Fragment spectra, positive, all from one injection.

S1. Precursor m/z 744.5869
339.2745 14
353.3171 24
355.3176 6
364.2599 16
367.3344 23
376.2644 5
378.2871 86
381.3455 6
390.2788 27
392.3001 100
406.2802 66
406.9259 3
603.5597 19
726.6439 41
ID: Ion formula probably C42H83NO7P+. Elutes at 61.4 min.

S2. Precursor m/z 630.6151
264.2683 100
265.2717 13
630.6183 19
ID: C42H80NO2+; most likely C42H81NO3 as [M+H-H2O]+. No structure assigned. Likely class: Sphingolipids. Confidence 0.84. Elutes at 62.8 min.
Assigned peaks: 264.2683 C18H34N+ | 630.6183 C42H80NO2+ precursor

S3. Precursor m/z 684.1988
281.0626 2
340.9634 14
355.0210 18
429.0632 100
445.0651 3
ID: Reads as siloxane background ion. A better scan would help confirm this. Confidence 0.93. Elutes at 61.2 min.

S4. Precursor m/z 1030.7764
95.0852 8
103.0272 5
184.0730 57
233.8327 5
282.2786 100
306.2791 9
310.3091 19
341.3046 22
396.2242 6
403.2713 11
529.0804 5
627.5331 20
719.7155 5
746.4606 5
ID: C61H109NO9P+; most likely C61H108NO9P as [M+H]+. No structure assigned. Confidence 0.71. Elutes at 62.5 min.
Ranked candidates for C61H108NO9P [M+H]+: CCC=CCC=CCC=CCC=CCC=CCC=CCCC(=O)OCC(COP(=O)(O)OCCNC(=O)CCCCCCCCCCCCCCC)OC(=O)CCCCCCCCCCCCCCCCC (0.10) | CCC=CCC=CCC=CCC=CCC=CCC=CCCC(=O)OC(COC(=O)CCCCCCCCCCCCCCCCC)COP(=O)(O)OCCNC(=O)CCCCCCCCCCCCCCC (0.09) | CCCCCC=CCC=CCC=CCC=CCC=CCCC(=O)OC(COC(=O)CCCCCCCCCC=CCCCCCC)COP(=O)(O)OCCNC(=O)CCCCCCCCCCCCCCC (0.05) | CCCCCC=CCC=CCC=CCC=CCC=CCCC(=O)OCC(COP(=O)(O)OCCNC(=O)CCCCCCCCCCCCCCC)OC(=O)CCCCCCCCCC=CCCCCCC (0.04) | CCCCCC=CCC=CCC=CCC=CCC=CCCC(=O)OCC(COP(=O)(O)OCCNC(=O)CCCCCCCCCCCCCCC)OC(=O)CCCCCCCC=CCCCCCCCC (0.04) | something else (0.68)
Assigned peaks: 95.0852 C7H11+ | 184.0730 C5H15NO4P+ | 282.2786 C18H36NO+ | 306.2791 C20H36NO+ | 310.3091 C20H40NO+ | 341.3046 C21H41O3+ | 403.2713 C24H37NO4+• | 627.5331 C41H71O4+

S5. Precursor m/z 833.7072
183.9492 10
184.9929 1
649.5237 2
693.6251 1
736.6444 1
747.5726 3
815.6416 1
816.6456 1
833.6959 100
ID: Ion formula probably C47H98N2O7P+. A better scan would help confirm this. Elutes at 61.4 min.

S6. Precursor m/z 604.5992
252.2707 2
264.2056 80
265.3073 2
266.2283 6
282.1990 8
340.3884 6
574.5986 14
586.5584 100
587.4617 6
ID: Composition C40H78NO2+; not identified further. A better scan would help confirm this. Some main peaks are unassigned, so the spectrum may be mixed. Elutes at 61.2 min.

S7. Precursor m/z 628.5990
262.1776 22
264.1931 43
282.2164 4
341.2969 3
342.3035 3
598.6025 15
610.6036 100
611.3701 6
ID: Composition C42H78NO2+; not identified further. A better scan would help confirm this. Some main peaks are unassigned, so the spectrum may be mixed. Elutes at 62.0 min.

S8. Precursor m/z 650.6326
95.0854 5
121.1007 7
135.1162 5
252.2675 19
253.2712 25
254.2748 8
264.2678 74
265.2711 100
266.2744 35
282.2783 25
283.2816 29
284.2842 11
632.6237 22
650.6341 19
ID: Reads as inorganic or metal-containing ion. A better scan would help confirm this. Confidence 0.78. Elutes at 63.0 min.

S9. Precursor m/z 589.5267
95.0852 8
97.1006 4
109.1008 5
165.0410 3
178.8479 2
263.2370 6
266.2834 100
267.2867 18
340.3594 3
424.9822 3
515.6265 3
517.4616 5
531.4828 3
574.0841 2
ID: Ion formula probably C37H69N2O3+. Another ion of the same compound would help confirm this. Confidence 0.51. Elutes at 62.1 min.
Assigned peaks: 95.0852 C7H11+ | 109.1008 C8H13+ | 263.2370 C18H31O+ | 266.2834 C18H36N+ | 517.4616 C34H61O3+

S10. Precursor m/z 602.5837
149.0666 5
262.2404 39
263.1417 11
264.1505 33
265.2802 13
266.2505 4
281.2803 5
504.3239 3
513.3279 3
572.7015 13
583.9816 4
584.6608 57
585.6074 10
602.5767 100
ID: Composition C40H76NO2+; not identified further. A better scan would help confirm this. Elutes at 62.2 min.

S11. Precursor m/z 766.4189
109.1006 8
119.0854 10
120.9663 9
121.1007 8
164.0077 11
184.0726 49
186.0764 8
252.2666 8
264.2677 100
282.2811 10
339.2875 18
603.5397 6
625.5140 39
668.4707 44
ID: Low-mass fragments fit 121.1007 C9H13+, 119.0854 C9H11+, 109.1006 C8H13+. Elutes at 62.2 min.

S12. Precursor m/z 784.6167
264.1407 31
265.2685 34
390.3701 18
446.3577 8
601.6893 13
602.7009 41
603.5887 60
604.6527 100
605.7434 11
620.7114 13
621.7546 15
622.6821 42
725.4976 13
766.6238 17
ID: Composition C45H87NO7P+; not identified further. A better scan would help confirm this. Elutes at 62.4 min.

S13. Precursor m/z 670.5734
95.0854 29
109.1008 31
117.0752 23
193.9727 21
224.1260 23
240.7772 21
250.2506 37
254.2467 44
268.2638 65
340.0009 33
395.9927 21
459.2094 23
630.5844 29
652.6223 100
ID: Low-mass fragments fit 109.1008 C8H13+, 95.0854 C7H11+. Elutes at 63.0 min.

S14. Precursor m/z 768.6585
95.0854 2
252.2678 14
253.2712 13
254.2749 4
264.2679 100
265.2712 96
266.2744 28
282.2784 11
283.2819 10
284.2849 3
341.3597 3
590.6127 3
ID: Ion formula probably C46H88NO7+. The selected precursor is its M+2 isotope peak. Elutes at 61.3 min.

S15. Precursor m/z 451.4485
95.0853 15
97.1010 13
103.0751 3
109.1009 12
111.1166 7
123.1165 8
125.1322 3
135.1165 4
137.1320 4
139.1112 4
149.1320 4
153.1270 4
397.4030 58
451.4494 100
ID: Ion formula probably C30H59O2+. Another ion of the same compound would help confirm this. Confidence 0.55. Elutes at 61.1 min.
Assigned peaks: 95.0853 C7H11+ | 97.1010 C7H13+ | 103.0751 C5H11O2+ | 109.1009 C8H13+ | 111.1166 C8H15+ | 123.1165 C9H15+ | 125.1322 C9H17+ | 135.1165 C10H15+ | 137.1320 C10H17+ | 139.1112 C9H15O+ | 149.1320 C11H17+ | 153.1270 C10H17O+ | 397.4030 C26H53O2+ | 451.4494 C30H59O2+ precursor

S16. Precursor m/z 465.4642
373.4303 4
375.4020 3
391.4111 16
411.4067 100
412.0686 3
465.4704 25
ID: Ion formula probably C31H61O2+. Another ion of the same compound would help confirm this. Some main peaks are unassigned, so the spectrum may be mixed. Elutes at 62.6 min.

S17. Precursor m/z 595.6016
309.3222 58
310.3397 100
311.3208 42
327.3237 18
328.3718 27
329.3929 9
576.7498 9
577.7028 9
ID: Ion formula probably C38H77N2O2+. The selected precursor is its M+2 isotope peak. Elutes at 62.8 min.

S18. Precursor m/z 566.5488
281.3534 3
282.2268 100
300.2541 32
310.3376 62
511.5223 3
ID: Composition C36H72NO3+; not identified further. A better scan would help confirm this. Some main peaks are unassigned, so the spectrum may be mixed. Elutes at 61.6 min.

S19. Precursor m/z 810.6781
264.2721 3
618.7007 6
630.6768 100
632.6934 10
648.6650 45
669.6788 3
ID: Composition C48H92NO8+; not identified further. A better scan would help confirm this. Elutes at 62.6 min.

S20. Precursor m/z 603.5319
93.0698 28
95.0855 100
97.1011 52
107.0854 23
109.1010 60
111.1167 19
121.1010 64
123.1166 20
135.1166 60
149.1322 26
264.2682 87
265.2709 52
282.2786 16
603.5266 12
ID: Ion formula probably C39H71O4+. A better scan would help confirm this. Confidence 0.79. Elutes at 61.7 min.
Assigned peaks: 93.0698 C7H9+ | 95.0855 C7H11+ | 97.1011 C7H13+ | 107.0854 C8H11+ | 109.1010 C8H13+ | 111.1167 C8H15+ | 121.1010 C9H13+ | 123.1166 C9H15+ | 135.1166 C10H15+ | 149.1322 C11H17+ | 603.5266 C39H71O4+ precursor

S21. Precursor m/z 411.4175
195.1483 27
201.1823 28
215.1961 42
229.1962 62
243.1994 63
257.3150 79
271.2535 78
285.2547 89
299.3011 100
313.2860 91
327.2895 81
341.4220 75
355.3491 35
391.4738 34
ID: Ion formula probably C27H55O2+. A better scan would help confirm this. Some main peaks are unassigned, so the spectrum may be mixed. Elutes at 62.6 min.

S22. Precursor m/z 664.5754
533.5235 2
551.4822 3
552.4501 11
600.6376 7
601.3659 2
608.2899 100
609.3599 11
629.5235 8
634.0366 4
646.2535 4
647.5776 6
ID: Ion formula probably C41H76NO5+. The selected precursor is its M+2 isotope peak. Elutes at 61.8 min.

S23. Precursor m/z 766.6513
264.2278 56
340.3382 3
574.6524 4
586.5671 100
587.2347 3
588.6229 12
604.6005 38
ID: Probably HexCer 40:1;O2, C46H89NO8, as [M+H-H2O]+. A better scan would help confirm this. Confidence 0.78. Elutes at 61.1 min.
Assigned peaks: 586.5671 C40H74O2+• | 604.6005 C40H78NO2+

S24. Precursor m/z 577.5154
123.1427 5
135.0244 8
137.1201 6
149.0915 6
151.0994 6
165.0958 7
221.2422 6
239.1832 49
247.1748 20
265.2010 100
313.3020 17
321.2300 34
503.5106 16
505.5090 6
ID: Composition C37H69O4+; not identified further. A better scan would help confirm this. Elutes at 61.2 min.

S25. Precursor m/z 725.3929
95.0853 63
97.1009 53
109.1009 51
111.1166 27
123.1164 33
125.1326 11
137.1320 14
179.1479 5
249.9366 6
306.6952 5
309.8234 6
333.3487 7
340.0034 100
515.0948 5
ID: Low-mass fragments fit 137.1320 C10H17+, 125.1326 C9H17+, 123.1164 C9H15+, 111.1166 C8H15+, 109.1009 C8H13+, 97.1009 C7H13+, 95.0853 C7H11+. Elutes at 62.3 min.

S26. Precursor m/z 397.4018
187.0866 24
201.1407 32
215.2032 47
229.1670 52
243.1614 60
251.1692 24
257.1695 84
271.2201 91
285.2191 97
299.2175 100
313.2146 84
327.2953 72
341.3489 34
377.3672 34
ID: Ion formula probably C26H53O2+. Some main peaks are unassigned, so the spectrum may be mixed. Elutes at 61.1 min.

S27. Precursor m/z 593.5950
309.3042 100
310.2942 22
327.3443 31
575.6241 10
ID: Composition C38H77N2O2+; not identified further. A better scan would help confirm this. Elutes at 62.7 min.

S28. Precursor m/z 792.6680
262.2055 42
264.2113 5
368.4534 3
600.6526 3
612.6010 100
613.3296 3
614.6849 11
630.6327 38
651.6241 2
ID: A weak lead: HexCer 42:2;O2, C48H91NO8, [M+H-H2O]+. Confidence 0.61. Elutes at 61.8 min.

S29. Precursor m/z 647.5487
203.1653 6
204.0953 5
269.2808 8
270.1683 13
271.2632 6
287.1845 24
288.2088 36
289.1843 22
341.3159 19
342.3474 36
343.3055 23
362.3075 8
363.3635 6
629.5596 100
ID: Ion formula probably C41H73O5+. The selected precursor is its M+2 isotope peak. Elutes at 61.7 min.

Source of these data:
Species: Mus musculus
Mass spectrometer: LTQ Orbitrap Velos
Material: brain cortex
Strain: C57BL/6J
Treatment: West Nile virus E218A mutant
Time: 2 days
Extract: MPLEx chloroform/methanol, lipid phase
Method: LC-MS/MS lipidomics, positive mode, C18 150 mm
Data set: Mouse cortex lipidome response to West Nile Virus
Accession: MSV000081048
